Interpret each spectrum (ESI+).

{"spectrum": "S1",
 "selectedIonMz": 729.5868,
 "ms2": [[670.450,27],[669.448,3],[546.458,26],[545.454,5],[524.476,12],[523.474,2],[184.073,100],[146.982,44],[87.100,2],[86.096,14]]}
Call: Probably SM 36:2;O2, C41H81N2O6P, as [M+H]+. This scan alone may not settle the call. Confidence 0.85. The spectrum may be mixed. tR 7.7 min. CE 22.5.
Fragment ions: 184.073 C5H15NO4P+; 86.096 C5H12N+

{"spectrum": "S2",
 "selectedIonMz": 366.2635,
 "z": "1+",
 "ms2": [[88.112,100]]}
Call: Ion formula probably C21H36NO4+. This scan alone may not settle the call. Confidence 0.88. tR 7.7 min. CE 22.5.
Fragment ions: 88.112 C5H14N+

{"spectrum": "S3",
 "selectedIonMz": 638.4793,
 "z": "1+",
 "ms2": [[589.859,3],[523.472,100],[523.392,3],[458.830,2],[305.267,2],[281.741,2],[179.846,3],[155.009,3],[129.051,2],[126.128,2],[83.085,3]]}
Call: Ion formula probably C33H69NO8P+. This scan alone may not settle the call. tR 7.7 min. CE 22.5.

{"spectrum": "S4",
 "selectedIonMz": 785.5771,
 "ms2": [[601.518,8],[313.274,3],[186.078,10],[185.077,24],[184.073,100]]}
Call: Ion formula probably C41H83N2NaO8P+. Another ion of the same compound would help confirm this. Confidence 0.67. tR 7.7 min. CE 22.5.

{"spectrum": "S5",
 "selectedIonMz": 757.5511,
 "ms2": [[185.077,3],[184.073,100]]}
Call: A weak lead: PE 36:4, C41H74NO8P, [M+NH4]+. Another ion of the same compound would help confirm this. Confidence 0.53. tR 7.8 min. CE 22.5.
Fragment ions: 184.073 C5H15NO4P+

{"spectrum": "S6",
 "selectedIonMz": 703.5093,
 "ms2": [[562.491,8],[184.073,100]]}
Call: Composition C38H73NO8P+; not identified further. Likely class: Glycerophospholipids. What was isolated is the M+1 isotope of that ion. Confidence 0.98. The spectrum may be mixed. tR 7.8 min. CE 22.5.

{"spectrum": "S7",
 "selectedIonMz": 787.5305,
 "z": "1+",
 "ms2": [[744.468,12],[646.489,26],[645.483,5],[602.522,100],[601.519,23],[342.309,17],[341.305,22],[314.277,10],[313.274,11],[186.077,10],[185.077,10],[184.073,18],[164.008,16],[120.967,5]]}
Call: Composition C42H77NO10P+; not identified further. What was isolated is the M+1 isotope of that ion. tR 7.8 min. CE 22.5.

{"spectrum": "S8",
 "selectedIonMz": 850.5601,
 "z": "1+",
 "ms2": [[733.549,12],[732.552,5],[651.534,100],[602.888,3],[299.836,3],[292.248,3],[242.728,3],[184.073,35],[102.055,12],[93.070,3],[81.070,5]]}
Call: Tentatively CCC=CCC=CCC=CCC=CCC=CCC=CCCC(=O)OC(COC(=O)CCCCCCCCCCCCCCCCC)COP(=O)(O)OCCNCC(=O)O or a related isomer (C47H80NO10P, [M+H]+). Likely class: Glycerophospholipids. Confidence 0.62. tR 7.8 min. CE 22.5.
Fragment ions: 184.073 C5H15NO4P+; 102.055 C4H8NO2+; 81.070 C6H9+
Ranked candidates for C47H80NO10P [M+H]+: CCC=CCC=CCC=CCC=CCC=CCC=CCCC(=O)OC(COC(=O)CCCCCCCCCCCCCCCCC)COP(=O)(O)OCCNCC(=O)O: 62%; something else: 38%

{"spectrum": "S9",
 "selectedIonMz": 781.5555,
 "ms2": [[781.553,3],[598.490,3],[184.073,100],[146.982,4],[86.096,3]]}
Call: Composition C42H80NNaO8P+; not identified further. Likely class: Glycerophospholipids. What was isolated is the M+1 isotope of that ion. Confidence 0.97. tR 7.9 min. CE 22.5.

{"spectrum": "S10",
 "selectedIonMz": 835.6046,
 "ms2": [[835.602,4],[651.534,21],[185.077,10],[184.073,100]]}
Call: Probably PC 40:6, C48H84NO8P, as [M+H]+. What was isolated is the M+1 isotope of that ion. Confidence 0.81. tR 7.9 min. CE 22.5.

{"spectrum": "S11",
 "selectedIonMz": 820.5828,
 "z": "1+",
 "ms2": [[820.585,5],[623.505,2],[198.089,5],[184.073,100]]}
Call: Ion formula probably C47H83NO8P+. Confidence 0.57. tR 7.9 min. CE 22.5.
Fragment ions: 820.585 C47H83NO8P+ precursor; 198.089 C6H17NO4P+; 184.073 C5H15NO4P+

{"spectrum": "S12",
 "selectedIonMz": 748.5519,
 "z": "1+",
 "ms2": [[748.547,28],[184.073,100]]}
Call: Ion formula probably C40H79NO9P+. This scan alone may not settle the call. Confidence 0.81. tR 7.9 min. CE 22.5.
Fragment ions: 748.547 C40H79NO9P+ precursor; 184.073 C5H15NO4P+

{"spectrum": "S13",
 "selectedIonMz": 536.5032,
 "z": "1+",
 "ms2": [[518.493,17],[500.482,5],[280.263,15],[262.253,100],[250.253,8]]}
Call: A weak lead: Cer 34:2;O2, C34H65NO3, [M+H]+. Confidence 0.53. tR 8.0 min. CE 22.5.
Fragment ions: 518.493 C34H64NO2+ loss of H2O; 500.482 C34H62NO+ loss of 2 H2O; 280.263 C18H34NO+; 262.253 C18H32N+; 250.253 C17H32N+

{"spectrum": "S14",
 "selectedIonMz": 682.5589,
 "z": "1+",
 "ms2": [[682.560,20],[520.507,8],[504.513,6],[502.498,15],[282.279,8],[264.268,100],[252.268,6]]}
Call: Probably HexCer 34:1;O2, C40H77NO8, as [M+H-H2O]+. Confidence 0.81. tR 8.0 min. CE 22.5.
Fragment ions: 682.560 C40H76NO7+ precursor; 520.507 C34H66NO2+; 504.513 C34H66NO+; 502.498 C34H64NO+; 282.279 C18H36NO+; 264.268 C18H34N+; 252.268 C17H34N+

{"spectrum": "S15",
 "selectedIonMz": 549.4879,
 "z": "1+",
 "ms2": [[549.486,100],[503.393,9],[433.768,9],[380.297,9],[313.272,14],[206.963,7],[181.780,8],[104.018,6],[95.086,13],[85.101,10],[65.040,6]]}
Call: Composition C35H65O4+; not identified further. This scan alone may not settle the call. tR 8.0 min. CE 22.5.

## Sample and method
Species: Homo sapiens
Acquired on: Thermo Q Exactive Orbitrap
Sample metadata: method: Reversed phase; Acquity CSH C18 (100 x 2.1mm, 1.7um); material: HepG2 cells; time: 24 h; strain: HepG2; treatment: desaturase inhibitor; variable: SDC_i
Study: Monophasic lipidomics extraction in cancer cell line
